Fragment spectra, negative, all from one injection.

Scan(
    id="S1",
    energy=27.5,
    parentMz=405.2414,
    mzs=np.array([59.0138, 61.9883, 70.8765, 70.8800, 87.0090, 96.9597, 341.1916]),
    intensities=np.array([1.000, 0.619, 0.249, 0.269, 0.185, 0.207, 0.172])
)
Small ions: 87.0090 C3H3O3-, 59.0138 C2H3O2-.

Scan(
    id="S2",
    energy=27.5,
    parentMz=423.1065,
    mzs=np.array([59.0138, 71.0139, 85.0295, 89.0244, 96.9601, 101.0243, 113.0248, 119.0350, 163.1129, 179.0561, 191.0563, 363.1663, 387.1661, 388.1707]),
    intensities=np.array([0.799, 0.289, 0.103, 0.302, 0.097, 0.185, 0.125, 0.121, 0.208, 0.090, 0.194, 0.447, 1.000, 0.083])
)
Small ions: 163.1129 C11H15O-, 119.0350 C4H7O4-, 113.0248 C5H5O3-, 101.0243 C4H5O3-, 89.0244 C3H5O3-, 85.0295 C4H5O2-, 71.0139 C3H3O2-, 59.0138 C2H3O2-. Often a marker: 89.0244 (lactate); isomers are possible.

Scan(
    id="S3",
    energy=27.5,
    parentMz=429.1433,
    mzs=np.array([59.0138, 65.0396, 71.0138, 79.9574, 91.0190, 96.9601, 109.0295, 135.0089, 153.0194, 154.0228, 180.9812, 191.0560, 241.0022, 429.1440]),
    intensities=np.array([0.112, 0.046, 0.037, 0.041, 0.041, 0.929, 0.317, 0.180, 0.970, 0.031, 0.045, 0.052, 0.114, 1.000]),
    ann=["C2H3O2-", "C5H5-", "", "", "", "HO4S-", "C6H5O2-", "", "C7H5O4-", "", "C4H5O6S-", "C7H11O6-", "C6H9O8S-", "C16H29O11S- (precursor)"]
)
Ion formula probably C16H29O11S-.
Chance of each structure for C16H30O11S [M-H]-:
  C=CC(C)(CCC(O)C(C)(C)O)OC1OC(CO)C(O)C(OS(=O)(=O)O)C1O 0.15
  other 0.85

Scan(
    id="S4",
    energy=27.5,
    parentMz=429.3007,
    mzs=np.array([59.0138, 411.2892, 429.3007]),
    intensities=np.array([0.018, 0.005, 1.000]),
    ann=["C2H3O2-", "", "C27H41O4- (precursor)"]
)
Ion formula C27H41O4-; adduct and structure open.

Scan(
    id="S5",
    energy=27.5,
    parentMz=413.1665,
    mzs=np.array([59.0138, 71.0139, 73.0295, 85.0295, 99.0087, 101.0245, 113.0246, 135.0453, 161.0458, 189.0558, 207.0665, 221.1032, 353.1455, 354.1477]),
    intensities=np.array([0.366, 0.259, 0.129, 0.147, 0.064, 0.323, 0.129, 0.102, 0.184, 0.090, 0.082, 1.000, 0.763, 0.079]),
    ann=["C2H3O2-", "C3H3O2-", "C3H5O2-", "C4H5O2-", "C4H3O3-", "C4H5O3-", "C5H5O3-", "C8H7O2-", "C6H9O5-", "C11H9O3-", "C11H11O4-", "C9H17O6-", "C14H25O10- (C2H4O2 lost)", ""]
)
[M+CH3COO]- of C14H26O10; a weak lead is CCCOC1OC(CO)C(O)C(O)C1OC1OCC(O)C(O)C1O or something close to it.
Chance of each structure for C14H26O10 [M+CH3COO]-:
  CCCOC1OC(CO)C(O)C(O)C1OC1OCC(O)C(O)C1O 0.34
  CC(C)OC1OC(COC2OCC(O)C(O)C2O)C(O)C(O)C1O 0.05
  CCCOC1OC(COC2OCC(O)C(O)C2O)C(O)C(O)C1O 0.05
  other 0.56

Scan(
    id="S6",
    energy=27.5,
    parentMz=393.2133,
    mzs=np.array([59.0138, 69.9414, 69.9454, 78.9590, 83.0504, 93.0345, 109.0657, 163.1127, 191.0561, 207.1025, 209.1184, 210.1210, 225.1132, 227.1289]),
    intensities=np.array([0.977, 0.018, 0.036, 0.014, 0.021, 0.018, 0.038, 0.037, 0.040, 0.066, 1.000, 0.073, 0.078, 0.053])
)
Ranked ion formulas (unconfirmed): C18H33O9-, score 0.89. Under C18H33O9-: fragment formulas: 227.1289 C12H19O4-, 209.1184 C12H17O3-, 207.1025 C12H15O3-, 191.0561 C7H11O6-, 59.0138 C2H3O2-.

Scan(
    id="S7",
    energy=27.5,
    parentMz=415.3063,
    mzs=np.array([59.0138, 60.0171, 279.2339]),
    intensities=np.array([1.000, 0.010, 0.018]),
    ann=["C2H3O2-", "", ""]
)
Likely formula C23H44O6 ([M-H]-, ion C23H43O6-).

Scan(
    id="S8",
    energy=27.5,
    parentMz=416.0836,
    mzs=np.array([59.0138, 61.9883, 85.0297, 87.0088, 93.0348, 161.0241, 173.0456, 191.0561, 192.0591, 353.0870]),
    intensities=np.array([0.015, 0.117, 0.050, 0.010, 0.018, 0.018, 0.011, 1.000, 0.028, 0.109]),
    ann=["", "", "C4H5O2-", "", "", "", "", "C7H11O6-", "", ""]
)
Ion formula probably C16H18NO12-.

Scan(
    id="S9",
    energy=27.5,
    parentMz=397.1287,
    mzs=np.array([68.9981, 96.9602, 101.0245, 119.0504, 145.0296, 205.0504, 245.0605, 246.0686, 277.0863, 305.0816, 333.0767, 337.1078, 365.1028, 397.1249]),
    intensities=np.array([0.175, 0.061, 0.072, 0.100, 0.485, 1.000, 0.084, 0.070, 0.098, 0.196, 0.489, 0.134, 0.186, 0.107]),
    ann=["C3HO2-", "", "C4H5O3-", "C8H7O-", "C9H5O2-", "C11H9O4-", "C17H9O2-", "", "", "", "C20H13O5- (C2H8O2 lost)", "", "C21H17O6- (CH4O lost)", ""]
)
Ion formula probably C22H21O7-.

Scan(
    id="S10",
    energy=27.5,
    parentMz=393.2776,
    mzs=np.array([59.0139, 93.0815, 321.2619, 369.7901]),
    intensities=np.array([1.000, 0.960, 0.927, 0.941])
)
Ion formula probably C20H42O5P-.

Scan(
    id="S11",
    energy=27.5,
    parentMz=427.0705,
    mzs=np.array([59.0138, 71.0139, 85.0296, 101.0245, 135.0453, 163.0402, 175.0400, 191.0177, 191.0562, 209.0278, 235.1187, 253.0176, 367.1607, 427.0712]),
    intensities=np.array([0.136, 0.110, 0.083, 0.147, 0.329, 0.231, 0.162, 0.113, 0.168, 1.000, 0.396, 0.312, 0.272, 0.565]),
    ann=["C2H3O2-", "C3H3O2-", "C4H5O2-", "C4H5O3-", "C8H7O2-", "C9H7O3-", "C10H7O3-", "C10H7O2S-", "C7H11O6-", "C10H9O3S-", "", "C11H9O5S-", "", "C18H19O10S- (precursor)"]
)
Likely formula C18H20O10S ([M-H]-, ion C18H19O10S-).

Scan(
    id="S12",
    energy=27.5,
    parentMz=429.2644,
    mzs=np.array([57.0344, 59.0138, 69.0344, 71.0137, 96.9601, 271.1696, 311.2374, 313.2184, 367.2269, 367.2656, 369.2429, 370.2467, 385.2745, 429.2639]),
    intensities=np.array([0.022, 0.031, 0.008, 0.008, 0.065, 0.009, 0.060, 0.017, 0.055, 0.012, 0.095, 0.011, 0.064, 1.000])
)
Ion formula C26H37O5-; adduct and structure open.

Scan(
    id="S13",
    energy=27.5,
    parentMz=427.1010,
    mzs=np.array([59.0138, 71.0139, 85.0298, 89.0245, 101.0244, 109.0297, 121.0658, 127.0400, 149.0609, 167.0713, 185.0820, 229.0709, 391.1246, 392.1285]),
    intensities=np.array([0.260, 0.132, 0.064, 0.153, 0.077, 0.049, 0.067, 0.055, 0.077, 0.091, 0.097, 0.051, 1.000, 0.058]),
    ann=["C2H3O2-", "C3H3O2-", "C4H5O2-", "C3H5O3-", "C4H5O3-", "C6H5O2-", "C8H9O-", "C6H7O3-", "C9H9O2-", "C9H11O3-", "C9H13O4-", "", "C16H23O11- (HCl lost)", ""]
)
Likely Shanzhiside, CC1(O)CC(O)C2C(C(=O)O)=COC(OC3OC(CO)C(O)C(O)C3O)C21 or a close isomer (C16H24O11, [M+Cl]-).
Chance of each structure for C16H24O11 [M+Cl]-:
  Shanzhiside, CC1(O)CC(O)C2C(C(=O)O)=COC(OC3OC(CO)C(O)C(O)C3O)C21 0.33
  other 0.67

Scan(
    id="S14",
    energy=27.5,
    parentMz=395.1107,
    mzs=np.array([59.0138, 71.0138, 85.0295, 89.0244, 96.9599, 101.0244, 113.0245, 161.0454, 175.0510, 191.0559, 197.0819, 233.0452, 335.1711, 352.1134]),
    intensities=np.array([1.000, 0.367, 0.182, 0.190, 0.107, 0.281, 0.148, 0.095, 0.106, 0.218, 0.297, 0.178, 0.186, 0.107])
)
Small ions: 113.0245 C5H5O3-, 101.0244 C4H5O3-, 89.0244 C3H5O3-, 85.0295 C4H5O2-, 71.0138 C3H3O2-, 59.0138 C2H3O2-. Often a marker: 89.0244 (lactate); isomers are possible.

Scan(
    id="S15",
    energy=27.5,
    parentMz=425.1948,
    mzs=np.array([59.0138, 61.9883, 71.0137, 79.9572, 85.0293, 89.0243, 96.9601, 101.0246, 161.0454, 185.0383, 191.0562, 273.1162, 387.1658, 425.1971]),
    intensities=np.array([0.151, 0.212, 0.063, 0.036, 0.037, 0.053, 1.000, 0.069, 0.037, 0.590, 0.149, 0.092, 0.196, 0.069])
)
Small ions: 101.0246 C4H5O3-, 89.0243 C3H5O3-, 71.0137 C3H3O2-, 59.0138 C2H3O2-.

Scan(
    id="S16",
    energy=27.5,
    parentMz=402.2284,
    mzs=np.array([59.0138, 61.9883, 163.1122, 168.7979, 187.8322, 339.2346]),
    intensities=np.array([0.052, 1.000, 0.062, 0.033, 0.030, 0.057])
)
Ranked ion formulas (unconfirmed): C23H32NO5-, score 0.86. Small ions: 59.0138 C2H3O2-.

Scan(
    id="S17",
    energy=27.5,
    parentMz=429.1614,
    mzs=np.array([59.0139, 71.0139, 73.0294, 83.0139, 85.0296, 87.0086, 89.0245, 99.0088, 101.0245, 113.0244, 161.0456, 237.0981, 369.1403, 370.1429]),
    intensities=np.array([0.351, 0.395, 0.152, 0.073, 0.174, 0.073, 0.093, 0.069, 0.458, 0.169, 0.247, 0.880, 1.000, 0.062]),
    ann=["C2H3O2-", "C3H3O2-", "C3H5O2-", "C4H3O2-", "C4H5O2-", "C3H3O3-", "C3H5O3-", "C4H3O3-", "C4H5O3-", "C5H5O3-", "C6H9O5-", "C9H17O7-", "C14H25O11- (C2H4O2 lost)", ""]
)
Likely formula C14H26O11 ([M+CH3COO]-, ion C16H29O13-).

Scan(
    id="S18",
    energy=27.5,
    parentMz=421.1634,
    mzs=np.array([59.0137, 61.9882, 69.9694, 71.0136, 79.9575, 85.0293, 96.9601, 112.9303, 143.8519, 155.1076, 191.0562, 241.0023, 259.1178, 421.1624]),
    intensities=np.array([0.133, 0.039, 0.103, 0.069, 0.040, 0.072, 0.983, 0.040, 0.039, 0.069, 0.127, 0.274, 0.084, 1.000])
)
Small ions: 155.1076 C9H15O2-, 85.0293 C4H5O2-, 71.0136 C3H3O2-, 59.0137 C2H3O2-.

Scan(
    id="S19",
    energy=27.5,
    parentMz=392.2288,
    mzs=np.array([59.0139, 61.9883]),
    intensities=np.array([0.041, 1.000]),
    ann=["C2H3O2-", ""]
)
Ion formula probably C18H34NO8-.

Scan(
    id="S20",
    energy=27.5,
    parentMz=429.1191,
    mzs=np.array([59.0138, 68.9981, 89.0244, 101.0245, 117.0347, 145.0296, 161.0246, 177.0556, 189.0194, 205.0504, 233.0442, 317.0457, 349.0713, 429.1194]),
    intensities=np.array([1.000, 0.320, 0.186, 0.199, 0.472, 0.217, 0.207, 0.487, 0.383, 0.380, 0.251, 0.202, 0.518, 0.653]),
    ann=["C2H3O2-", "C3HO2-", "C3H5O3-", "C4H5O3-", "C8H5O-", "C9H5O2-", "C9H5O3-", "C10H9O3-", "", "C11H9O4-", "", "", "", "C22H21O9- (precursor)"]
)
Ion formula probably C22H21O9-.

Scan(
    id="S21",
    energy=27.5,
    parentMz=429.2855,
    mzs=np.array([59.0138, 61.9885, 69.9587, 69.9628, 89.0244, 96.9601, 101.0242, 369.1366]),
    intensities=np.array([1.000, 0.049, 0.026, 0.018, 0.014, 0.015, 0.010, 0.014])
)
Ranked ion formulas (unconfirmed): C23H41O7-, score 0.84. Small ions: 59.0138 C2H3O2-.

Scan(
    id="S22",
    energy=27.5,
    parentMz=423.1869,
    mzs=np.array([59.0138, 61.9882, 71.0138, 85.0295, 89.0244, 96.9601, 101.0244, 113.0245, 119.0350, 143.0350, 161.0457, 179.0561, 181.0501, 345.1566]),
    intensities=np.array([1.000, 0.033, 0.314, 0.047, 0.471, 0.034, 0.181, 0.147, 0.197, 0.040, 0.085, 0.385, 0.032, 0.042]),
    ann=["C2H3O2-", "", "C3H3O2-", "C4H5O2-", "C3H5O3-", "", "C4H5O3-", "C5H5O3-", "C4H7O4-", "C6H7O4-", "C6H9O5-", "C6H11O6-", "", "C16H25O8- (C2H6O3 lost)"]
)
Likely formula C18H32O11 ([M-H]-, ion C18H31O11-).

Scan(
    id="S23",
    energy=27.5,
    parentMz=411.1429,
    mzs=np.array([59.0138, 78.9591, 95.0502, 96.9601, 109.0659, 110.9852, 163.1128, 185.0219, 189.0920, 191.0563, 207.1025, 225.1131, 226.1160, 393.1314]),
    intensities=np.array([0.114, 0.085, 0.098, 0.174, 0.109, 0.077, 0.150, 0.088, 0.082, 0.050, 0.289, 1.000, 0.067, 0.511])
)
Small ions: 163.1128 C11H15O-, 109.0659 C7H9O-, 95.0502 C6H7O-, 59.0138 C2H3O2-.

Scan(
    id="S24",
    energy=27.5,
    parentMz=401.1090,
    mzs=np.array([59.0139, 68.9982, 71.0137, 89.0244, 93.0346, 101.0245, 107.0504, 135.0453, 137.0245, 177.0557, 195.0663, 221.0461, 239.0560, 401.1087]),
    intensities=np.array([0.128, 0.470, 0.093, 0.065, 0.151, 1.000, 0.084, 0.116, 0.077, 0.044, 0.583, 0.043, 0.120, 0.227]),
    ann=["C2H3O2-", "C3HO2-", "C3H3O2-", "C3H5O3-", "C6H5O-", "C4H5O3-", "C7H7O-", "C8H7O2-", "C7H5O3-", "C10H9O3-", "C10H11O4-", "C11H9O5-", "C11H11O6-", "C17H21O11- (precursor)"]
)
Likely formula C17H22O11 ([M-H]-, ion C17H21O11-).
Chance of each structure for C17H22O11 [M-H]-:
  Apodanthoside (Not validated), COC(=O)C1=COC(OC2OC(CO)C(O)C(O)C2O)C2C(C(=O)O)C=CC12 0.25
  10-methylixoside, COC(=O)C1=CCC2C(C(=O)O)=COC(OC3OC(CO)C(O)C(O)C3O)C12 0.04
  other 0.71

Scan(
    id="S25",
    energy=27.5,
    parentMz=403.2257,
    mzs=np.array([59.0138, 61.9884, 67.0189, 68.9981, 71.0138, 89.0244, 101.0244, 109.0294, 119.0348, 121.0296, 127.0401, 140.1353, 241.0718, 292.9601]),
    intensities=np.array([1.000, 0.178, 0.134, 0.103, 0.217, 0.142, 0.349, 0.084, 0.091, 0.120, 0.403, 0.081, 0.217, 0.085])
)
Ranked ion formulas (unconfirmed): C20H36O6P-, score 0.87. Under C20H36O6P-: fragment formulas: 127.0401 C6H7O3-, 121.0296 C7H5O2-, 109.0294 C6H5O2-, 101.0244 C4H5O3-, 89.0244 C3H5O3-, 71.0138 C3H3O2-, 68.9981 C3HO2-, 67.0189 C4H3O-, 59.0138 C2H3O2-.

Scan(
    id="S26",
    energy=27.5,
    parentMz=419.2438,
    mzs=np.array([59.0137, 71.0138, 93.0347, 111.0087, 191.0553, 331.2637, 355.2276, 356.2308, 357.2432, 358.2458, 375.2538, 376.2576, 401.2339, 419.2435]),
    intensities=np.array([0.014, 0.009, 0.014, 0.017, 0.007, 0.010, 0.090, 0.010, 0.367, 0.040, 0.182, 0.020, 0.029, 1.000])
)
Likely formula C24H36O6 ([M-H]-, ion C24H35O6-).

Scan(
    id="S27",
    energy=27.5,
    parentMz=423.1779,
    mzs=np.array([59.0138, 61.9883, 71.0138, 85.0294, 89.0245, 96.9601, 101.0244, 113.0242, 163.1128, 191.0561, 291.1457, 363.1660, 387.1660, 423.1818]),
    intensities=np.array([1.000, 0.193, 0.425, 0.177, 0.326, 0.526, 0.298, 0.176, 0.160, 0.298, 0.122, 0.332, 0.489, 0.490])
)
Small ions: 163.1128 C11H15O-, 101.0244 C4H5O3-, 89.0245 C3H5O3-, 85.0294 C4H5O2-, 71.0138 C3H3O2-, 59.0138 C2H3O2-. Often a marker: 89.0245 (lactate); isomers are possible.

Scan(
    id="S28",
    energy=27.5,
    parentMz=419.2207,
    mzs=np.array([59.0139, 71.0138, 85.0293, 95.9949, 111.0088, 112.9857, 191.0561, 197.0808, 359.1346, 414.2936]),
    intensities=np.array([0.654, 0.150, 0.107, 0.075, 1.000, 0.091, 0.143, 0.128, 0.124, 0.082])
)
Small ions: 111.0088 C5H3O3-, 85.0293 C4H5O2-, 71.0138 C3H3O2-, 59.0139 C2H3O2-.

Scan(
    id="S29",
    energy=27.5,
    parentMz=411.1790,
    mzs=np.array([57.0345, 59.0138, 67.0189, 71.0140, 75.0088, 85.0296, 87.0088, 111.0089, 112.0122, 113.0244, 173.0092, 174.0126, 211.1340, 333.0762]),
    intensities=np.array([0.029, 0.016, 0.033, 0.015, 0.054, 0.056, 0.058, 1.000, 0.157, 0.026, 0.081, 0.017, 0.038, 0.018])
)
Ranked ion formulas (unconfirmed): C17H32O9P-, score 0.72. Under C17H32O9P-: assigned ions: 173.0092 C6H5O6-, 111.0089 C5H3O3-, 87.0088 C3H3O3-, 85.0296 C4H5O2-, 75.0088 C2H3O3-.

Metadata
Organism listed for the study: Gardenia jasminoides
Mass spectrometer: Q Exactive
Study: Reference metabolome of Gardenia jasminoides, several tissues, redundant spectra removed
